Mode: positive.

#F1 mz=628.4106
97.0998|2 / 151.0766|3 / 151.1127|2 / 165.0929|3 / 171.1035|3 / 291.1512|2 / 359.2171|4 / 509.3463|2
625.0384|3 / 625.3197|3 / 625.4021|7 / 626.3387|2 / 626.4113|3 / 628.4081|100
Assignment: Ion formula probably C30H62NO10S+. A better scan would help confirm this. Eluted at 8.9 min.

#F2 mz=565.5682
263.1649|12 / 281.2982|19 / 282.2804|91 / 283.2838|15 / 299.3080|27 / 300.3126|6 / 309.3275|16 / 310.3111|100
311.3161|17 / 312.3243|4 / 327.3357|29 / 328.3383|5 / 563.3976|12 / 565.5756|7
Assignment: C36H73N2O2+; most likely C36H72N2O2 as [M+H]+. No structure assigned. A better scan would help confirm this. Estimated probability 0.72. Eluted at 9.6 min.
Peaks: 282.2804: C18H36NO+; 299.3080: C18H39N2O+; 309.3275: C20H41N2+; 310.3111: C20H40NO+; 565.5756: precursor
Structure candidates for C36H72N2O2 [M+H]+, most likely first: N-[2-(hexadecanoylamino)ethyl]octadecanamide, CCCCCCCCCCCCCCCCCC(=O)NCCNC(=O)CCCCCCCCCCCCCCC (0.16); N-[4-(hexadecanoylamino)butyl]hexadecanamide, CCCCCCCCCCCCCCCC(=O)NCCCCNC(=O)CCCCCCCCCCCCCCC (0.08); other (0.76)

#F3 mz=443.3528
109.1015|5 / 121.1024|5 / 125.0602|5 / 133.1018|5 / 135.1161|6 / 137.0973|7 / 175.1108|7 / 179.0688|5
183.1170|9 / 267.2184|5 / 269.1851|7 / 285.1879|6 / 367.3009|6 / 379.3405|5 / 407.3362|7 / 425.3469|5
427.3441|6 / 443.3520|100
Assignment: The ion is C29H47O3+. A better scan would help confirm this. Eluted at 8.4 min.

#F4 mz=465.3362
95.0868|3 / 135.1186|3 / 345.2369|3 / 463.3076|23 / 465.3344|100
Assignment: The ion is C29H46NaO3+. Another ion of the same compound would help confirm this. Eluted at 8.4 min.

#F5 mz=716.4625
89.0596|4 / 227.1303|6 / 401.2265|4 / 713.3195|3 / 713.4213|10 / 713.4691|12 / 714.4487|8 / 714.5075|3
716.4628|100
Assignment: Ion formula probably C34H70NO12S+. A better scan would help confirm this. Eluted at 8.8 min.

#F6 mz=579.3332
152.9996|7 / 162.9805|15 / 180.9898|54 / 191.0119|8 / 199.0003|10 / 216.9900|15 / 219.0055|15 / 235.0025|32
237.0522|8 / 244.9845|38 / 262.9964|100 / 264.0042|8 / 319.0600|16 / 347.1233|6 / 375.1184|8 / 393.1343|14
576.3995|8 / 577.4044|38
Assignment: Ion formula probably C28H52O10P+. Estimated probability 0.67. Eluted at 8.8 min.
Peaks: 162.9805: C4H4O5P+; 180.9898: C4H6O6P+; 191.0119: C6H8O5P+; 199.0003: C4H8O7P+; 216.9900: C7H6O6P+; 219.0055: C7H8O6P+; 237.0522: C8H14O6P+; 244.9845: C8H6O7P+; 262.9964: C8H8O8P+; 393.1343: C16H26O9P+

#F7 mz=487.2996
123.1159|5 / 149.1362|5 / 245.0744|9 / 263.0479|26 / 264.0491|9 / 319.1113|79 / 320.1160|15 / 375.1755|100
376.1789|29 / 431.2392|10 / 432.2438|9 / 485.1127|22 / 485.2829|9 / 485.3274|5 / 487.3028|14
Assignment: [M+H]+ of C29H43O4P; best candidate, uncertain: CC(C)(C)c1cc2c(c(C(C)(C)C)c1)OP(=O)(O)Oc1c(cc(C(C)(C)C)cc1C(C)(C)C)C2. Estimated probability 0.58. Eluted at 8.4 min.
Peaks: 263.0479: C13H12O4P+; 319.1113: C17H20O4P+; 375.1755: C21H28O4P+; 431.2392: C25H36O4P+ (loss of C4H8); 487.3028: precursor
Structure candidates for C29H43O4P [M+H]+, most likely first: CC(C)(C)c1cc2c(c(C(C)(C)C)c1)OP(=O)(O)Oc1c(cc(C(C)(C)C)cc1C(C)(C)C)C2 (0.58); other (0.42)

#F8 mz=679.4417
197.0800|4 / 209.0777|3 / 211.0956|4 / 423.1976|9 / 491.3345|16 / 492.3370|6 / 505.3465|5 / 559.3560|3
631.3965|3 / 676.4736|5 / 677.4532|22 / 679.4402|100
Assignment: The ion is C36H64NaO10+. A better scan would help confirm this. Eluted at 9.4 min.

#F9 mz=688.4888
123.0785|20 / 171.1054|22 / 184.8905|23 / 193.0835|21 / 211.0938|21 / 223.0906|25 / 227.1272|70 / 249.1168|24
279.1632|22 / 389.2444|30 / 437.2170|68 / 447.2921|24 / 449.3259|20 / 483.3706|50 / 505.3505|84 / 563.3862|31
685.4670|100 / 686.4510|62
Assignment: Ranked ion formulas (unconfirmed): C35H72NNaO8P+ (score 0.33, explains 83%). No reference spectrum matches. Eluted at 9.6 min.

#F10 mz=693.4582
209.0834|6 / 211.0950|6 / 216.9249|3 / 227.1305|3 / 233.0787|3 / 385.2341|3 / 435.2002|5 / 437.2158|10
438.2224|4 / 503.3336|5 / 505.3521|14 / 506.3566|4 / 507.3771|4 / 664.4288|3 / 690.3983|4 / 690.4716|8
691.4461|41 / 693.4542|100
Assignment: The ion is C37H66NaO10+. Eluted at 9.5 min.

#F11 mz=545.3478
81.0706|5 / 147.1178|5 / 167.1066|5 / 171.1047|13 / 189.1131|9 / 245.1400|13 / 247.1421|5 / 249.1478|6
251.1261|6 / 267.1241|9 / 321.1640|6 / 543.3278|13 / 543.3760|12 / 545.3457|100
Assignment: Ion formula probably C30H50NaO7+. A better scan would help confirm this. Estimated probability 0.77. Eluted at 8.4 min.
Peaks: 81.0706: C6H9+; 147.1178: C11H15+; 167.1066: C10H15O2+; 189.1131: C9H17O4+; 245.1400: C12H21O5+; 249.1478: C13H22NaO3+; 251.1261: C12H20NaO4+; 267.1241: C14H19O5+; 545.3457: precursor

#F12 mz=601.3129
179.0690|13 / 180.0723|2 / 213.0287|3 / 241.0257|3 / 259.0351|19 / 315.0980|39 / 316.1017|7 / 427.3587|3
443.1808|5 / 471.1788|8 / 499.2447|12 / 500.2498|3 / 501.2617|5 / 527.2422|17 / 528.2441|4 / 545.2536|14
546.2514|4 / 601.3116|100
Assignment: C28H51NaO10P+; most likely C28H51O10P as [M+Na]+. No structure assigned. Estimated probability 0.84. Eluted at 8.8 min.
Peaks: 179.0690: C8H12NaO3+; 213.0287: C7H11NaO4P+; 259.0351: C8H13NaO6P+; 315.0980: C12H21NaO6P+; 427.3587: C27H48NaO2+; 443.1808: C19H33NaO8P+; 471.1788: C20H33NaO9P+; 527.2422: C24H41NaO9P+ (loss of C4H10O); 545.2536: C24H43NaO10P+ (loss of C4H8); 601.3116: precursor

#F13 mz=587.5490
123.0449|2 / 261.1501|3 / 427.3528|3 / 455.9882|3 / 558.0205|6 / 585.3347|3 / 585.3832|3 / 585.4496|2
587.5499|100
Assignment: The ion is C36H72N2NaO2+. Another ion of the same compound would help confirm this. Eluted at 9.2 min.

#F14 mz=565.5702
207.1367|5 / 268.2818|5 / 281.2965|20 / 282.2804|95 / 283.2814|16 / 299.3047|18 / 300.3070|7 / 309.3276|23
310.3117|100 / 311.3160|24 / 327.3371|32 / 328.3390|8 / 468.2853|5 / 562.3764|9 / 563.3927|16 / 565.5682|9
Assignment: [M+H]+ of C36H72N2O2; probably N-[2-(hexadecanoylamino)ethyl]octadecanamide, CCCCCCCCCCCCCCCCCC(=O)NCCNC(=O)CCCCCCCCCCCCCCC or a near isomer. Estimated probability 0.73. Eluted at 9.1 min.
Peaks: 281.2965: C18H37N2+; 282.2804: C18H36NO+; 309.3276: C20H41N2+; 310.3117: C20H40NO+; 327.3371: C20H43N2O+; 565.5682: precursor
Structure candidates for C36H72N2O2 [M+H]+, most likely first: N-[2-(hexadecanoylamino)ethyl]octadecanamide, CCCCCCCCCCCCCCCCCC(=O)NCCNC(=O)CCCCCCCCCCCCCCC (0.73); other (0.27)

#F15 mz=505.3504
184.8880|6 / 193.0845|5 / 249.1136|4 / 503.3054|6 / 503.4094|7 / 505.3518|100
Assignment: Ion formula probably C28H50NaO6+. A better scan would help confirm this. Eluted at 9.4 min.

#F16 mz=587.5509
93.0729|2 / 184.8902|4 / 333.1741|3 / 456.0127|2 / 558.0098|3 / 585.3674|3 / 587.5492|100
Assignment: The ion is C36H72N2NaO2+. Another ion of the same compound would help confirm this. Eluted at 9.8 min.

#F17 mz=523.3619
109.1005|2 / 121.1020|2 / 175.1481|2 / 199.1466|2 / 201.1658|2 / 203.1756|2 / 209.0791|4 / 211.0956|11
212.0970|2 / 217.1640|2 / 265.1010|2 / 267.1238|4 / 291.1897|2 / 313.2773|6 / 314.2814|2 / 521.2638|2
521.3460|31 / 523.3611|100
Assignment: The ion is C28H52NaO7+. Eluted at 9.1 min.

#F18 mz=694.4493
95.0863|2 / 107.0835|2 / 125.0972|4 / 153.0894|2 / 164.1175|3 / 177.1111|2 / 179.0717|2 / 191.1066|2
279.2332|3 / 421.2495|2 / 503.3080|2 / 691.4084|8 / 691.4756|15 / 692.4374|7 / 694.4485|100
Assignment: Fragments with one fitting formula: 125.0972 C8H13O+, 95.0863 C7H11+. No confident formula. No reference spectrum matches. Eluted at 8.8 min.

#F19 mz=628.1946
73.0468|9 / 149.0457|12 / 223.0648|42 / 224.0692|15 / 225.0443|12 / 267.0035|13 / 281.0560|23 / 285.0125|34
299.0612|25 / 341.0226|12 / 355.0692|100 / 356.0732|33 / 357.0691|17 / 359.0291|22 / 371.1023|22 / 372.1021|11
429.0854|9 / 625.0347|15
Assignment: Likely siloxane background ion. Estimated probability 0.95. Eluted at 9.6 min.

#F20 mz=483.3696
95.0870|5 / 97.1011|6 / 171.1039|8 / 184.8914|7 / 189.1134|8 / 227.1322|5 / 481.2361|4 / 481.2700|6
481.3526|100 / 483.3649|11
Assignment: Ion formula probably C28H51O6+. Another ion of the same compound would help confirm this. Eluted at 9.1 min.

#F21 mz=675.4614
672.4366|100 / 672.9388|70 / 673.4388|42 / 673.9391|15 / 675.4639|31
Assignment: Ion formula probably C34H68NaO11+. Eluted at 8.9 min.

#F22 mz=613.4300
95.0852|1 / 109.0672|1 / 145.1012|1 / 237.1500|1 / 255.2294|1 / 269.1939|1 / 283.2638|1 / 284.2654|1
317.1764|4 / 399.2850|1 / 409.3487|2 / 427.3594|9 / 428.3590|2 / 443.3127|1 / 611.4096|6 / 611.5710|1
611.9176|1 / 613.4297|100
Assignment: Fragments with one fitting formula: 145.1012 C11H13+, 95.0852 C7H11+. No confident formula. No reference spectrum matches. Eluted at 9.0 min.

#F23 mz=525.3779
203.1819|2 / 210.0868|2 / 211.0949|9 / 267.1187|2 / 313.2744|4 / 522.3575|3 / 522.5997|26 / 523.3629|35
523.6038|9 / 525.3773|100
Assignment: C28H54NaO7+; most likely C28H54O7 as [M+Na]+. No structure assigned. Eluted at 9.1 min.

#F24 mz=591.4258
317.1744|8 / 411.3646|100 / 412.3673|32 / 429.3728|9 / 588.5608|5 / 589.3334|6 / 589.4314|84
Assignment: Ion formula probably C35H59O7+. Eluted at 8.5 min.

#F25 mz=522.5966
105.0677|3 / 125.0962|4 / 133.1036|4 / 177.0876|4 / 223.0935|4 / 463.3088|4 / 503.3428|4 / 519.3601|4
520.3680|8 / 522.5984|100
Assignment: Ion formula probably C36H76N+. A better scan would help confirm this. Eluted at 9.3 min.

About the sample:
Source: Homo sapiens
Acquired on: maXis
Preparation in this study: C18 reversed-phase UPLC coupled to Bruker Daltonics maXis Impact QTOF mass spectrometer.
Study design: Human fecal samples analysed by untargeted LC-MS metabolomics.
Sample: method: C18 reversed-phase UPLC, Bruker maXis Impact QTOF; material: feces
Data set: ONR - Human- QTOF
